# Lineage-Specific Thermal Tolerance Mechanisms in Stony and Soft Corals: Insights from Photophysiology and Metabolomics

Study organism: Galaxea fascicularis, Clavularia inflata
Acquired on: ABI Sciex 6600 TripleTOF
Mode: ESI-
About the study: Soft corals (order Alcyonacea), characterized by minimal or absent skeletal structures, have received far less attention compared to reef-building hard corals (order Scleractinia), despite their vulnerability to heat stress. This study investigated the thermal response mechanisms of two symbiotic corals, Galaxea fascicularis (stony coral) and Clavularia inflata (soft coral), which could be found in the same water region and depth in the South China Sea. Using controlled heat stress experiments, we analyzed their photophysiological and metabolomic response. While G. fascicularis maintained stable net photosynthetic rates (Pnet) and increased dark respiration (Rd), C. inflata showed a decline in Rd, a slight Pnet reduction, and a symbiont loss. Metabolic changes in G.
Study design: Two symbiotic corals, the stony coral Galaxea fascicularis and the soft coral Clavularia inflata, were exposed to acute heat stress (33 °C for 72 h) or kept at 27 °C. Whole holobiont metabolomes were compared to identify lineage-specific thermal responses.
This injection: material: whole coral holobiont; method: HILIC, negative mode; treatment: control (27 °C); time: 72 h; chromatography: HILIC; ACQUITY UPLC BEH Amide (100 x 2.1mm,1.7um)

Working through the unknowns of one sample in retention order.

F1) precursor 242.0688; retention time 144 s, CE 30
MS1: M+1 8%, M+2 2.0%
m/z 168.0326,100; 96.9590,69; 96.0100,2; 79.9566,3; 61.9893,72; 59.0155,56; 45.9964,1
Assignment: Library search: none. Candidate ion formulas, none certain: C7H16NO6S- 0.71. If C7H16NO6S-: assigned ions: 168.0326 C4H10NO4S-, 96.9590 HO4S-.

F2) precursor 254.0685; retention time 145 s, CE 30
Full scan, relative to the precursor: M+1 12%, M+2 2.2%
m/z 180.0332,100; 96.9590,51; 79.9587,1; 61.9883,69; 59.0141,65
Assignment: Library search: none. Candidate ion formulas, none certain: C8H16NO6S- 0.47. By mass alone: 59.0141 C2H3O2-.

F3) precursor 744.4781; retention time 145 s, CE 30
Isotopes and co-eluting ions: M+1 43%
m/z 744.4816,100 (precursor); 712.4575,1 (C38H67NO9P- (CH4O lost)); 436.2858,1 (C21H43NO6P-); 325.2005,9 (C18H29O5-); 297.1664,1 (C23H21-); 293.1759,1 (C17H25O4-); 281.2462,1
Assignment: [M-H]- of C39H72NO10P; a weak lead is CCCCCCCCCCCCCCC=COCC(COP(=O)(O)OCCN)OC(=O)CC=CCC1C(O)CC(O)C1C=CC(O)CCCCC or something close to it. Class: Glycerophospholipids.
Structure candidates for C39H72NO10P [M-H]-, most likely first: CCCCCCCCCCCCCCC=COCC(COP(=O)(O)OCCN)OC(=O)CC=CCC1C(O)CC(O)C1C=CC(O)CCCCC 40% | CCCCCCCCCCCCCCC=COC(COC(=O)CC=CCC1C(O)CC(O)C1C=CC(O)CCCCC)COP(=O)(O)OCCN 37% | something else 23%

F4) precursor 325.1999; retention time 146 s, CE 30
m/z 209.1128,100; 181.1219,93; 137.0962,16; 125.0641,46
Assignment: Tentative composition C18H29O5-. This scan alone may not settle the call. Some main peaks are unassigned, so the spectrum may be mixed.

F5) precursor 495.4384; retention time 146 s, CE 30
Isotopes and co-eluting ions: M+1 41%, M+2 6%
m/z 495.4377,42 (precursor); 477.2718,7; 477.2496,2; 283.2637,100 (C18H35O2-); 281.2426,8; 229.1756,15; 211.1719,17; 152.9972,7
Assignment: Likely formula C31H60O4 ([M-H]-, ion C31H59O4-). Class: Fatty Acyls. This scan alone may not settle the call.
Structure candidates for C31H60O4 [M-H]-, most likely first: 7-octadecanoyloxytridecanoic acid, CCCCCCCCCCCCCCCCCC(=O)OC(CCCCCC)CCCCCC(=O)O 43% | 3-octadecanoyloxytridecanoic acid, CCCCCCCCCCCCCCCCCC(=O)OC(CCCCCCCCCC)CC(=O)O 15% | something else 42%

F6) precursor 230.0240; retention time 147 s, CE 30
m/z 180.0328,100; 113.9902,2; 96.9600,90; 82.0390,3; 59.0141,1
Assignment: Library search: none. Candidate ion formulas, none certain: C5H13NO5PS- 0.22.

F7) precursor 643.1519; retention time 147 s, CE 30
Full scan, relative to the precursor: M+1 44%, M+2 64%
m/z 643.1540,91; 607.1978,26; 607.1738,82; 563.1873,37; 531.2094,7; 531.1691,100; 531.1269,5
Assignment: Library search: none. Candidate ion formulas, none certain: C27H32ClN2O14- 0.11. Mass differences fit HCl to 607.1738, HPO3 to 563.1873.

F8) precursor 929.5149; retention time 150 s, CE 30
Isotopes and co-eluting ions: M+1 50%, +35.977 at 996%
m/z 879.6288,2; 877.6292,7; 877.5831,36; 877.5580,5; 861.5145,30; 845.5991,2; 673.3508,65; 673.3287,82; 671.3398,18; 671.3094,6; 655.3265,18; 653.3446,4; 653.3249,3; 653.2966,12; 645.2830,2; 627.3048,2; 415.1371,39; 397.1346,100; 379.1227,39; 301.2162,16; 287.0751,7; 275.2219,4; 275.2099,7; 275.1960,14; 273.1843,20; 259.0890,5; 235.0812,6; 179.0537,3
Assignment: Tentative composition C51H78O13P-.

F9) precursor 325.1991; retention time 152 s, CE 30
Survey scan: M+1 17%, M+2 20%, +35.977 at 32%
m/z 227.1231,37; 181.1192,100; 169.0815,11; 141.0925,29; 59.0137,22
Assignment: Tentative composition C18H29O5-. This scan alone may not settle the call. Some main peaks are unassigned, so the spectrum may be mixed.

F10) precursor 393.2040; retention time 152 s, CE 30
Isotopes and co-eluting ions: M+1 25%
m/z 393.2001,100 (precursor); 258.1376,68 (C15H18N2O2-•); 116.0678,18; 59.0126,39 (C2H3O2-)
Assignment: Likely formula C20H30N2O6 ([M-H]-, ion C20H29N2O6-). This scan alone may not settle the call.

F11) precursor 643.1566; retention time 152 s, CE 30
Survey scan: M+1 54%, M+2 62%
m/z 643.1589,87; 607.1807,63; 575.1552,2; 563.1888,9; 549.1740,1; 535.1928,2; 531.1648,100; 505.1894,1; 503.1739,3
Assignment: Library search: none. Candidate ion formulas, none certain: C32H32ClO12- 0.12. Mass differences fit HCl to 607.1807.

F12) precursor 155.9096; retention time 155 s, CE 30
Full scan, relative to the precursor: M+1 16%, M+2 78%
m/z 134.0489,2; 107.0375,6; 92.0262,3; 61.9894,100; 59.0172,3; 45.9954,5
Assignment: Reads as inorganic or metal-containing ion. This scan alone may not settle the call.

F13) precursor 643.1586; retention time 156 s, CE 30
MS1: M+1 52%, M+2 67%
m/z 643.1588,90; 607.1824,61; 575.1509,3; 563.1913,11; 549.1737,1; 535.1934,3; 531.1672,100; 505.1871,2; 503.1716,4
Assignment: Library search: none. No confident formula. Mass differences fit HCl to 607.1824, HPO3 to 563.1913.

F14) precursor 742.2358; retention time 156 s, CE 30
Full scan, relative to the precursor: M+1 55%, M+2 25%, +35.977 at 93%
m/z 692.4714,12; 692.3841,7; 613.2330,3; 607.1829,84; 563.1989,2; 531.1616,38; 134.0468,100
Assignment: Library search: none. Candidate ion formulas, none certain: C29H44NO21- 0.19; C36H40NO16- 0.18.

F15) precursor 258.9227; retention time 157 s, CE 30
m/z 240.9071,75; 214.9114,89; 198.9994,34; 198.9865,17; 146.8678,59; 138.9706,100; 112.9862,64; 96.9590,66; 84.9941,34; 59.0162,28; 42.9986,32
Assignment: Reads as inorganic or metal-containing ion. This scan alone may not settle the call.

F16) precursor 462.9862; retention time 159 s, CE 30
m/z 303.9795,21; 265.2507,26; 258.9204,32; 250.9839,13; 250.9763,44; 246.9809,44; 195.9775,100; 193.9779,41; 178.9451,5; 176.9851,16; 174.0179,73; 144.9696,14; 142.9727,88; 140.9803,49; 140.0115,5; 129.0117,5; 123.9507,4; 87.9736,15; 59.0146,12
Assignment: Reads as inorganic or metal-containing ion. This scan alone may not settle the call.

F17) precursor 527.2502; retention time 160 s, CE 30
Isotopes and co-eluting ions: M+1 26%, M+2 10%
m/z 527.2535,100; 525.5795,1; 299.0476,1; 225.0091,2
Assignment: Tentative composition C23H43O11S-. This scan alone may not settle the call.

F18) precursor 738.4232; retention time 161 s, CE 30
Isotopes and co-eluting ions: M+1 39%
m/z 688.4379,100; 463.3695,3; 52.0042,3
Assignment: Tentative composition C40H66ClNO7P-. This scan alone may not settle the call.

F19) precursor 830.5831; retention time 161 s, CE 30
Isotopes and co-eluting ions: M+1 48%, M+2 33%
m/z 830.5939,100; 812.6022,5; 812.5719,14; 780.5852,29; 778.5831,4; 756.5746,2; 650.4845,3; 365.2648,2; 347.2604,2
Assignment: Tentative composition C45H83NO10P-. The selected precursor is its M+2 isotope peak.
